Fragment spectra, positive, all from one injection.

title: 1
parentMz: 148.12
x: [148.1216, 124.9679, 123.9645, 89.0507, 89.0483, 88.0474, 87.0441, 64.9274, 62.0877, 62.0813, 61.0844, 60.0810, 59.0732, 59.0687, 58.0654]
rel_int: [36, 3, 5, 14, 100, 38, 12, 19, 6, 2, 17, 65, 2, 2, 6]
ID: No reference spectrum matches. Formula: undetermined. It comes off at 15.5 min.

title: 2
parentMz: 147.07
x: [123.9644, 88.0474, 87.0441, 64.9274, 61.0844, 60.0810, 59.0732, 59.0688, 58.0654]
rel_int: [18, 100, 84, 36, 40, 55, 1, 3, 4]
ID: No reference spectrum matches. Formula: undetermined. By mass alone: 60.0810 C3H10N+. It comes off at 15.5 min.

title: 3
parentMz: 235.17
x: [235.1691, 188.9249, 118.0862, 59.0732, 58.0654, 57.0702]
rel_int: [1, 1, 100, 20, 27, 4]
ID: The ion at 118.0862 would be the monomer if this is a proton-bound dimer. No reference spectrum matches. Formula: undetermined. By mass alone: 58.0654 C3H8N+. It comes off at 15.5 min.

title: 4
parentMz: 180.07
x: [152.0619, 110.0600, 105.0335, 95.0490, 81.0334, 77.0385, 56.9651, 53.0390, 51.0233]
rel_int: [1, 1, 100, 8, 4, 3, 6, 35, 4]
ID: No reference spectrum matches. Formula: undetermined. It comes off at 15.5 min.

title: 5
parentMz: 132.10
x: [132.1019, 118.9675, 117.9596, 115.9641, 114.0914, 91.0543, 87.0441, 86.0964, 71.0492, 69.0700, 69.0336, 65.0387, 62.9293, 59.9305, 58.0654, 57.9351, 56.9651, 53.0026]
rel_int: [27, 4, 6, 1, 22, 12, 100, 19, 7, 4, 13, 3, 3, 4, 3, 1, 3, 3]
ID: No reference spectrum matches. Formula: undetermined. By mass alone: 114.0914 C6H12NO+, 87.0441 C4H7O2+, 86.0964 C5H12N+, 71.0492 C4H7O+. Possible markers: 86.0964 (leucine or isoleucine immonium). It comes off at 15.6 min.

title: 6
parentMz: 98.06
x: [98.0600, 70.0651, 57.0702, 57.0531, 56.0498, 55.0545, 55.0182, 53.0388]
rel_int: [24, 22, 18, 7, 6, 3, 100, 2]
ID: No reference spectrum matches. Formula: undetermined. By mass alone: 70.0651 C4H8N+, 56.0498 C3H6N+, 55.0182 C3H3O+. Possible markers: 70.0651 (proline immonium). It comes off at 15.6 min.

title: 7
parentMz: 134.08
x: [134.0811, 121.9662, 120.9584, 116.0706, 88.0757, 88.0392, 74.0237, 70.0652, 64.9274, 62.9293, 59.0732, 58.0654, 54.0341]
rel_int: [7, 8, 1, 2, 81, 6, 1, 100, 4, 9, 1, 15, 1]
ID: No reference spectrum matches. Formula: undetermined. By mass alone: 88.0757 C4H10NO+, 88.0392 C3H6NO2+, 70.0652 C4H8N+, 58.0654 C3H8N+. Possible markers: 70.0652 (proline immonium). It comes off at 15.7 min.

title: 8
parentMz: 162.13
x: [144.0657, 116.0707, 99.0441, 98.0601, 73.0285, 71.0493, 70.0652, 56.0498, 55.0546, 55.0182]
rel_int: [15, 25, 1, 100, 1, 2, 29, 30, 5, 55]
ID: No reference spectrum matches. Formula: undetermined. By mass alone: 56.0498 C3H6N+, 55.0546 C4H7+. It comes off at 15.7 min.

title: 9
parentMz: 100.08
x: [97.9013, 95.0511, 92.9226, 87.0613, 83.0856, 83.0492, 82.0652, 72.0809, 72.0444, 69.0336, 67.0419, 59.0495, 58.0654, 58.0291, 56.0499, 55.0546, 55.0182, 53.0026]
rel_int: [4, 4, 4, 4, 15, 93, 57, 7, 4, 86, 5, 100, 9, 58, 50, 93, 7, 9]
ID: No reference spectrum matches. Formula: undetermined. It comes off at 15.7 min.

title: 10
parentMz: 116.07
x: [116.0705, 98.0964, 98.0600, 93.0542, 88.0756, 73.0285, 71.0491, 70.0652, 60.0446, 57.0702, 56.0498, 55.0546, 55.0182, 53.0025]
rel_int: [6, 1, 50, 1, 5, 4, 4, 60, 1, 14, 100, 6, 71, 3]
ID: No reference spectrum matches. Formula: undetermined. By mass alone: 98.0600 C5H8NO+, 70.0652 C4H8N+, 57.0702 C4H9+, 56.0498 C3H6N+, 55.0546 C4H7+, 55.0182 C3H3O+. Possible markers: 70.0652 (proline immonium). It comes off at 15.7 min.

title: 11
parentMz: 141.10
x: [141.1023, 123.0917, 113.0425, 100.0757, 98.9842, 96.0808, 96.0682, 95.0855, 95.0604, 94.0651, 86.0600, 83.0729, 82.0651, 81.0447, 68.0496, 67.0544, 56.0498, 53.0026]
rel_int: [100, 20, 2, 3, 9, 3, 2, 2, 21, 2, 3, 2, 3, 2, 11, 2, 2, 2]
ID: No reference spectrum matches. Formula: undetermined. By mass alone: 95.0604 C5H7N2+, 81.0447 C4H5N2+. It comes off at 15.8 min.

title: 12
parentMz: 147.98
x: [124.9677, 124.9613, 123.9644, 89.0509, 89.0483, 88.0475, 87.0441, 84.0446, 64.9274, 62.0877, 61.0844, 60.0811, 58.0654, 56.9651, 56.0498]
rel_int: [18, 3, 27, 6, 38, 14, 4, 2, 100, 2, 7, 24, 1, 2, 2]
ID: Reads as inorganic or metal-containing ion. (p = 0.80). It comes off at 15.8 min.

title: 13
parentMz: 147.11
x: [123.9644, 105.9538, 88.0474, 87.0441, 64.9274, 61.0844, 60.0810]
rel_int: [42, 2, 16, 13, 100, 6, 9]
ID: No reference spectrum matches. Formula: undetermined. It comes off at 15.8 min.

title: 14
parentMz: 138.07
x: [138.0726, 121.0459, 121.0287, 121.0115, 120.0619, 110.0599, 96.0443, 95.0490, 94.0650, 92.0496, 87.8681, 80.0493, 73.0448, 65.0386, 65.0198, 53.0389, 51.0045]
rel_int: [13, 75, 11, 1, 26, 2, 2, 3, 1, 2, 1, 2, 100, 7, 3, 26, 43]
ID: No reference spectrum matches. Formula: undetermined. It comes off at 15.8 min.

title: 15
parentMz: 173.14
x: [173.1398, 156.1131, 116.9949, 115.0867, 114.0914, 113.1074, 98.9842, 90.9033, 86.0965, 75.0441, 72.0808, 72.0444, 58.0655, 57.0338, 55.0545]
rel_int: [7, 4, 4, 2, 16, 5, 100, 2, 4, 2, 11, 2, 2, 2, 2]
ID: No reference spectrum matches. Formula: undetermined. By mass alone: 114.0914 C6H12NO+, 72.0808 C4H10N+. It comes off at 15.8 min.

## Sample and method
Instrument: Q Exactive
Study design: Reference metabolite standards were measured by pHILIC and HILIC LC-MS and MS/MS for metabolite identification. Standards were split into three mixtures to limit solubility, co-elution and isomer problems.
Material: metabolite standard mixture 2 (amino acids, organic acids, sugars, lactones, carnitine, choline)
Run type: standard
Method: MS/MS fragmentation, positive mode
Data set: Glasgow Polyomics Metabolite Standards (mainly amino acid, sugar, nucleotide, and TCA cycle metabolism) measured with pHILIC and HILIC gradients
Tags: Metabolite Standards, Reference Compounds, Amino acids, Sugars, TCA cycle intermediates, pHILIC
Accession: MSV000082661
